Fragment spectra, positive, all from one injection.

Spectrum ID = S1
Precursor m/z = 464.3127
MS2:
464.313 <1000> "C23H47NO6P+ precursor"
292.299 <242> "C20H38N+ (loss of C3H9O6P)"
310.310 <93> "C20H40NO+ (loss of C3H7O5P)"
446.299 <58>
173.020 <45> "C3H10O6P+"
293.304 <33>
155.011 <26> "C3H8O5P+"
390.276 <23> "C20H41NO4P+ (loss of C3H6O2)"
427.356 <23>
327.287 <21> "C20H39O3+ (loss of C3H8NO3P)"
311.311 <19>
313.269 <17>
447.308 <16>
215.176 <13>
95.087 <12>
391.277 <12>
142.025 <11>
198.054 <10>
450.303 <9>
249.251 <9>
449.270 <8>
189.165 <8>
462.285 <7>
205.161 <7>
462.352 <7>
203.182 <7>
312.311 <6>
423.283 <6>
END
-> Tentatively the lipid LPE O-18:2 (C23H46NO6P, [M+H]+). Estimated probability 0.54. Retention time: 474 s.

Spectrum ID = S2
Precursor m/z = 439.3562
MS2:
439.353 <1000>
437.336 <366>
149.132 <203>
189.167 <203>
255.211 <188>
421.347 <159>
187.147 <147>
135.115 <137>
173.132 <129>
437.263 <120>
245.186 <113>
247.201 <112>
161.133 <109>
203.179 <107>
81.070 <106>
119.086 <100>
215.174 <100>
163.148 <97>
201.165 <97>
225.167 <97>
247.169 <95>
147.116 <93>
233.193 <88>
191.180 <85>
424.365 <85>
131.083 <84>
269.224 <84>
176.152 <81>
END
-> Composition C30H47O2+; not identified further. Retention time: 477 s.

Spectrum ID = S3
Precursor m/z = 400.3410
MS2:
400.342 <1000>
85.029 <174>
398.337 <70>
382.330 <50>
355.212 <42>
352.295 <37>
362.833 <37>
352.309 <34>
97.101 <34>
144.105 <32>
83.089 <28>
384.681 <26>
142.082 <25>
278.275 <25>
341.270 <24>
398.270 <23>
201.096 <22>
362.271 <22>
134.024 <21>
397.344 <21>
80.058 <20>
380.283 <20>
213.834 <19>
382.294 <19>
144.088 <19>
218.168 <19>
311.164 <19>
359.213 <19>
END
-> Composition C23H46NO4+; not identified further. Retention time: 478 s.

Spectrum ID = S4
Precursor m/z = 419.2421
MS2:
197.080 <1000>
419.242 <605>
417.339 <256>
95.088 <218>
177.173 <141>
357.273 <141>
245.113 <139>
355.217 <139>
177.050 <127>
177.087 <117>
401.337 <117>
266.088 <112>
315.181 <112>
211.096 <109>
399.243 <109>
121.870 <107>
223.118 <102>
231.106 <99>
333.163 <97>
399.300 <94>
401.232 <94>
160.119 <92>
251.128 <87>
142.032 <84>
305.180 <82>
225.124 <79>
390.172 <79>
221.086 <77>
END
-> Ion formula probably C24H35O6+. Retention time: 480 s.

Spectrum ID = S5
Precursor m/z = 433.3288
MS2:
273.220 <1000> "C19H29O+ (loss of C8H16O3)"
433.332 <929> "C27H45O4+ precursor"
255.210 <413> "C19H27+ (loss of C8H18O4)"
415.320 <335> "C27H43O3+ (loss of H2O)"
274.223 <148>
197.080 <103> "C10H13O4+"
256.214 <99>
161.132 <97> "C12H17+"
147.119 <93>
173.129 <88>
159.118 <72>
431.331 <65>
430.290 <60>
145.100 <53>
91.052 <52>
416.324 <52>
285.266 <51>
189.162 <50>
351.181 <49>
152.066 <48>
182.092 <46>
202.173 <45>
162.100 <42>
175.079 <40>
211.216 <38>
383.842 <37>
218.106 <36>
85.069 <35>
END
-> Likely formula C27H44O4 ([M+H]+, ion C27H45O4+). This scan alone may not settle the call. Estimated probability 0.72. Retention time: 480 s.
Candidates for C27H44O4 [M+H]+, with the chance of each: CC1COC(C2(O)OC3CC4C5CCC6CC(O)CCC6(C)C5CCC4(C)C3C2C)C1: 0.15 | CC1COC2(OC3CC4C5CCC6CC(O)CCC6(C)C5CCC4(C)C3C2C)C1CO: 0.09 | Barbourgenin, CC1C2C(CC3C4CCC5CC(O)CCC5(C)C4CCC32C)OC12CCC(CO)CO2: 0.05 | CC1COC2(OC3CC4C5CCC6CC(O)CCC6(C)C5CCC4(C)C3C2C)C(O)C1: 0.05 | something else: 0.66

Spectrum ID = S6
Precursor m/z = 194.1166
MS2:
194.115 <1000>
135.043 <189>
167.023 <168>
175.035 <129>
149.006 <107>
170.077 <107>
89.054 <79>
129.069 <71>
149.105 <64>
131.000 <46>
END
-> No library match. No confident formula. Neutral losses: C3H9N to 135.043. Retention time: 481 s.

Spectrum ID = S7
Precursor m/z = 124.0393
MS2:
124.039 <1000> "C6H6NO2+ precursor"
80.050 <38> "C5H6N+ (loss of CO2)"
113.965 <23>
END
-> Likely nicotinic acid, O=C(O)c1cccnc1 or a close isomer (C6H5NO2, [M+H]+). Class: Pyridines and derivatives. Estimated probability 0.70. Retention time: 481 s.
Candidates for C6H5NO2 [M+H]+, with the chance of each: nicotinic acid, O=C(O)c1cccnc1: 0.40 | Isonicotinic acid, O=C(O)c1ccncc1: 0.08 | something else: 0.52

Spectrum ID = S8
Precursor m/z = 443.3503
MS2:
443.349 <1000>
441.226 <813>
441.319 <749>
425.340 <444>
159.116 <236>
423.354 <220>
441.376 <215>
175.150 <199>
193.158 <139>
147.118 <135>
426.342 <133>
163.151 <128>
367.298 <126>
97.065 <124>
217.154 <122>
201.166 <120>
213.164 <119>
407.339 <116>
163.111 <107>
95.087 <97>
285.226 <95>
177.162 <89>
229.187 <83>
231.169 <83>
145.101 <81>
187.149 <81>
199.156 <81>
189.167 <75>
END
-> Composition C29H47O3+; not identified further. This scan alone may not settle the call. Retention time: 483 s.

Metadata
Organism or sample type: Mus musculus
Mass spectrometer: maXis
Preparation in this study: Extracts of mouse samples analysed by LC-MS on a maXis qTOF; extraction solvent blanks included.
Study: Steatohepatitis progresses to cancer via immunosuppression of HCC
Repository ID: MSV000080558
